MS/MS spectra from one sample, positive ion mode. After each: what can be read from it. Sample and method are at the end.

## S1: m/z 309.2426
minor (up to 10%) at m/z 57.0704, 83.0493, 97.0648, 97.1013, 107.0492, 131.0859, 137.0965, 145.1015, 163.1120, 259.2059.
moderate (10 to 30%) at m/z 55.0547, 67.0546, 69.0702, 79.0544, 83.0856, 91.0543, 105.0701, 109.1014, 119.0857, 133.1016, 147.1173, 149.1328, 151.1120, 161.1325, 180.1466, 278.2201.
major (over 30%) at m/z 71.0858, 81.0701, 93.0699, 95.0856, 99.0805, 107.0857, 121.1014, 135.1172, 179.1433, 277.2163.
Fragments: 277.2163 C18H29O2+, 179.1433 C12H19O+, 71.0858 C5H11+. A weak lead: FA 18:3;O methyl ester, C19H32O3, [M+H]+. RT 6.3 min.

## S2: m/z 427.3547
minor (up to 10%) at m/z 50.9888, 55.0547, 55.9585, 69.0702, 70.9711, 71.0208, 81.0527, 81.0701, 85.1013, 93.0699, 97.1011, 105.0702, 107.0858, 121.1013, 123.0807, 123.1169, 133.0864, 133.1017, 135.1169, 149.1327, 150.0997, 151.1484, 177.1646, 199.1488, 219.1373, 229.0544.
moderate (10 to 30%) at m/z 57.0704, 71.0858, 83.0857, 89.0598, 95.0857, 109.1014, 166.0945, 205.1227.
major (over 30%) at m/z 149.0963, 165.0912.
Tentative formulas, best first: C24H47N2O4+ 0.26. By mass alone: 149.0963 C10H13O+, 95.0857 C7H11+, 89.0598 C4H9O2+, 83.0857 C6H11+, 57.0704 C4H9+. Often a marker: 89.0598 (polyethylene glycol unit); isomers are possible. RT 6.3 min.

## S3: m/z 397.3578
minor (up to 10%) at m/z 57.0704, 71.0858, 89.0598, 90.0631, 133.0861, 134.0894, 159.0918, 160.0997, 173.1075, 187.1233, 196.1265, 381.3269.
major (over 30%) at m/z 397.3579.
Assigned ions: 381.3269 C26H41N2+, 173.1075 C11H13N2+, 71.0858 C5H11+, 57.0704 C4H9+. Tentative composition C27H45N2+. RT 6.2 min.

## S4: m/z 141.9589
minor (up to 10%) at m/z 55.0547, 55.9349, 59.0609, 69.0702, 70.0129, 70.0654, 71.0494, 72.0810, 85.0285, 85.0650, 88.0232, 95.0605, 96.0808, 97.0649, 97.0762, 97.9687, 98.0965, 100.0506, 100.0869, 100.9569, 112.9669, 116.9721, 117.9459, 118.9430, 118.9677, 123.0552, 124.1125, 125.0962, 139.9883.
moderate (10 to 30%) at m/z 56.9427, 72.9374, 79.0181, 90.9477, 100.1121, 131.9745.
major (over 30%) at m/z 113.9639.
Likely inorganic or metal-containing ion. RT 6.3 min.

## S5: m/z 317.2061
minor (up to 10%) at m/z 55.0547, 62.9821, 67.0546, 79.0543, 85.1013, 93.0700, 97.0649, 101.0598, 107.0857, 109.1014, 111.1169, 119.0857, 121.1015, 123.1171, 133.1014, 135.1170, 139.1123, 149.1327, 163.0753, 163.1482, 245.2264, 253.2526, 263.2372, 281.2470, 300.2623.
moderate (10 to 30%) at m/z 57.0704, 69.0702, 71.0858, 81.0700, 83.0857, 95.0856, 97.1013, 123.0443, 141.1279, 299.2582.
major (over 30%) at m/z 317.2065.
By mass alone: 97.1013 C7H13+, 81.0700 C6H9+, 71.0858 C5H11+, 69.0702 C5H9+, 57.0704 C4H9+. RT 6.3 min.

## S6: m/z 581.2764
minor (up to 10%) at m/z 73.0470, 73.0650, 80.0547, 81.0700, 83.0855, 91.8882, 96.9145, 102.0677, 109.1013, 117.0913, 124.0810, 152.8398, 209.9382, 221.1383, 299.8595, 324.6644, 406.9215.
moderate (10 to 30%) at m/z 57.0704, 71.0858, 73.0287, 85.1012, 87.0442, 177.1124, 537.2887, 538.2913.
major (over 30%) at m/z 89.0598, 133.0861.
Tentative composition C34H37N4O5+. Another ion of the same compound would help confirm this. RT 5.9 min.

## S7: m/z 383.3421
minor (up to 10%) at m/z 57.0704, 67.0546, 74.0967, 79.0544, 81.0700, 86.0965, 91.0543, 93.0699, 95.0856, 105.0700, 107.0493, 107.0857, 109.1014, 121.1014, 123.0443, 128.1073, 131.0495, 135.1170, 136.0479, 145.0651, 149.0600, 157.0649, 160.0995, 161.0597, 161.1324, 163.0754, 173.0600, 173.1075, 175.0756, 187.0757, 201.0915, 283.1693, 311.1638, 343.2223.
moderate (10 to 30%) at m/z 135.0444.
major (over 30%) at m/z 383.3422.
By mass alone: 173.1075 C11H13N2+, 123.0443 C7H7O2+, 86.0965 C5H12N+, 67.0546 C5H7+, 57.0704 C4H9+. Often a marker: 86.0965 (leucine or isoleucine immonium); isomers are possible. RT 6.1 min.

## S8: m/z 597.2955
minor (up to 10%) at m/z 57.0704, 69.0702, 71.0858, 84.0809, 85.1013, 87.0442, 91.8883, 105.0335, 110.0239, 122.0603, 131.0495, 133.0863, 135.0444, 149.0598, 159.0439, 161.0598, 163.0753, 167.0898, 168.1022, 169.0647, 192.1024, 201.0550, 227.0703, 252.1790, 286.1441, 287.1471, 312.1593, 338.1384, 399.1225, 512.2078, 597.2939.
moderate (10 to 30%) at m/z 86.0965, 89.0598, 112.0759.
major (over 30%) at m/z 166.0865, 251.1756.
Main product ions: 286.1441 C17H20NO3+, 251.1756 C14H23N2O2+, 166.0865 C9H12NO2+, 135.0444 C8H7O2+, 112.0759 C6H10NO+, 86.0965 C5H12N+. Ion C36H41N2O6+, likely [M+H]+ of C36H40N2O6; structure open. Likely class: Benzodioxoles. RT 5.9 min.
Candidates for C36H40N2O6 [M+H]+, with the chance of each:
- O=C(C1C(C=CC=Cc2ccc3c(c2)OCO3)C(C=Cc2ccc3c(c2)OCO3)C1C(=O)N1CCCCC1)N1CCCCC1: 15%
- other: 85%

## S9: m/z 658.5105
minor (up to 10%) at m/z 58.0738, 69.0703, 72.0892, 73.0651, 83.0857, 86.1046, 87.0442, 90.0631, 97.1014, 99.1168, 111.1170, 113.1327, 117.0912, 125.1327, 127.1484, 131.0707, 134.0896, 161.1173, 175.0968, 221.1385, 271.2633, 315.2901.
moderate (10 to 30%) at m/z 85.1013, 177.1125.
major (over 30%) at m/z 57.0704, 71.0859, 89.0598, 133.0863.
Fragments: 133.0863 C6H13O3+, 89.0598 C4H9O2+, 71.0859 C5H11+, 57.0704 C4H9+. Tentatively C13-Alcohol-10-ethoxylate, CCCCCCCCCCCCCOCCOCCOCCOCCOCCOCCOCCOCCOCCOCCO or a related isomer (C33H68O11, [M+NH4]+). Likely class: Organooxygen compounds. RT 6.0 min.
Candidates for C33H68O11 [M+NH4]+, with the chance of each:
- C13-Alcohol-10-ethoxylate, CCCCCCCCCCCCCOCCOCCOCCOCCOCCOCCOCCOCCOCCOCCO: 38%
- CC(C)CCCCCCCCCCOCCOCCOCCOCCOCCOCCOCCOCCOCCOCCO: 4%
- other: 58%

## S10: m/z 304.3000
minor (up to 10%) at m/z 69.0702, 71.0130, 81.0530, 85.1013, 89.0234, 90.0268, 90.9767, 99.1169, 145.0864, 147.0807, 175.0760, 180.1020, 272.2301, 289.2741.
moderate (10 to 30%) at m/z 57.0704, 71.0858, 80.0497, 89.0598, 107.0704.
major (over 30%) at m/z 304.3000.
Peaks explained: 85.1013 C6H13+, 80.0497 C5H6N+, 71.0858 C5H11+, 57.0704 C4H9+. Ion formula C21H38N+; adduct and structure open. RT 6.3 min.

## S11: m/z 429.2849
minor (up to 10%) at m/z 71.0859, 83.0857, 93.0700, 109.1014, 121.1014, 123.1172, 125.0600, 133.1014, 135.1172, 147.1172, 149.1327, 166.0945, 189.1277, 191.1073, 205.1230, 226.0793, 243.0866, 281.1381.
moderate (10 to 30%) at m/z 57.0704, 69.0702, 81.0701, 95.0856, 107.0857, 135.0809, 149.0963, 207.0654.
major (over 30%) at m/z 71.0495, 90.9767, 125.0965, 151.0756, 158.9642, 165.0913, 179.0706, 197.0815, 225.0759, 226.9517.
Peaks explained: 225.0759 C11H13O5+, 151.0756 C9H11O2+, 71.0495 C4H7O+. Ion C23H41O7+, likely [M+H]+ of C23H40O7; structure open. RT 6.4 min.

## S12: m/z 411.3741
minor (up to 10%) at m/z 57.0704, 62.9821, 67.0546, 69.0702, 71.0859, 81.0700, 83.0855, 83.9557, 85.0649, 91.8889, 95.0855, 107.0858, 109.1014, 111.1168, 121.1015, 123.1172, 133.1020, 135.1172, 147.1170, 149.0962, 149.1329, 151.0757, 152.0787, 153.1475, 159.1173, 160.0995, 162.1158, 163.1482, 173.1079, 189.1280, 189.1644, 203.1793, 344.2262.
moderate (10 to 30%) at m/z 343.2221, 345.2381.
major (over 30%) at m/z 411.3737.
By mass alone: 151.0757 C9H11O2+, 149.0962 C10H13O+, 123.1172 C9H15+, 95.0855 C7H11+, 81.0700 C6H9+. RT 6.4 min.

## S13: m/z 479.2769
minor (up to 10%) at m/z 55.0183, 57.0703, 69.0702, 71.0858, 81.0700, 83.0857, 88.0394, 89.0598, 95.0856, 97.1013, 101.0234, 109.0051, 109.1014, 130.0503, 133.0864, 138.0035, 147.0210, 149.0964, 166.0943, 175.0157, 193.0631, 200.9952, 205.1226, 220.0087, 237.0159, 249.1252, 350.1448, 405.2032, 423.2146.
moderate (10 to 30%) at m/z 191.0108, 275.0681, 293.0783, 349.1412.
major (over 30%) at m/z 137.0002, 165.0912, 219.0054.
Tentative formulas, best first: C23H44O8P+ 0.71. Top candidate: [M+H]+ of C23H43O8P. If C23H44O8P+: main product ions: 219.0054 C7H8O6P+, 191.0108 C6H8O5P+, 165.0912 C10H13O2+, 137.0002 C3H6O4P+. RT 6.1 min.

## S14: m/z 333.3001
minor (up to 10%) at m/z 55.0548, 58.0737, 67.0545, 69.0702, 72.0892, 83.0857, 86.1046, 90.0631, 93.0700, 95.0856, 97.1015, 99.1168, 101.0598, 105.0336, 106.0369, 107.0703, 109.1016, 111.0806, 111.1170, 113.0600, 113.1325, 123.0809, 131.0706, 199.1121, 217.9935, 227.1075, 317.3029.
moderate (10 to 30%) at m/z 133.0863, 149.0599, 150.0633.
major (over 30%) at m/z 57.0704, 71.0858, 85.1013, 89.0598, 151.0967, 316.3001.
Assigned ions: 85.1013 C6H13+, 71.0858 C5H11+, 57.0704 C4H9+. Tentatively 2-[2-(2-tridecoxyethoxy)ethoxy]ethanol, CCCCCCCCCCCCCOCCOCCOCCO or a related isomer (C19H40O4, [M+H]+). RT 6.0 min.
Candidates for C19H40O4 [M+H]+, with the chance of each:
- 2-[2-(2-tridecoxyethoxy)ethoxy]ethanol, CCCCCCCCCCCCCOCCOCCOCCO: 62%
- 2-[2-[2-(11-methyldodecoxy)ethoxy]ethoxy]ethanol, CC(C)CCCCCCCCCCOCCOCCOCCO: 4%
- other: 34%

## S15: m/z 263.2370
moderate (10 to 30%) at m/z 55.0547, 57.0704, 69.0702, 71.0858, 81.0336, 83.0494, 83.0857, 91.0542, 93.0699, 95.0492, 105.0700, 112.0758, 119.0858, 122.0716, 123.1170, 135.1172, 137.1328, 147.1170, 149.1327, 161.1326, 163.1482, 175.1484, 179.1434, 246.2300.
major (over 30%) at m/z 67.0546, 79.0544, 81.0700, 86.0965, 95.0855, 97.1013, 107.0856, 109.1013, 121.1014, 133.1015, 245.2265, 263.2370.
Losses from the precursor: H2O to 245.2265. By mass alone: 133.1015 C10H13+, 109.1013 C8H13+, 95.0855 C7H11+, 81.0700 C6H9+, 67.0546 C5H7+. RT 6.1 min.

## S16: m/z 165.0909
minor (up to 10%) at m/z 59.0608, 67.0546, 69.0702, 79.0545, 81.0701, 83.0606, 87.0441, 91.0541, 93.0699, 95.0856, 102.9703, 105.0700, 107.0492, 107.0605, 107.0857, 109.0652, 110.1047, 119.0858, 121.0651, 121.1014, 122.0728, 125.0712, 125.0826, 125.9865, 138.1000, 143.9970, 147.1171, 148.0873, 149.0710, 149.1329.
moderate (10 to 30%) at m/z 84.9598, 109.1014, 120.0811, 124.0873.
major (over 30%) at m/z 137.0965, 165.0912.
Losses from the precursor: CO to 137.0965, CH2O2 to 119.0858. By mass alone: 137.0965 C9H13O+, 124.0873 C6H10N3+, 120.0811 C8H10N+, 109.1014 C8H13+, 81.0701 C6H9+. Often a marker: 120.0811 (phenylalanine immonium); isomers are possible. RT 6.1 min.

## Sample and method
Organism: Homo sapiens
MS platform: Q Exactive
Study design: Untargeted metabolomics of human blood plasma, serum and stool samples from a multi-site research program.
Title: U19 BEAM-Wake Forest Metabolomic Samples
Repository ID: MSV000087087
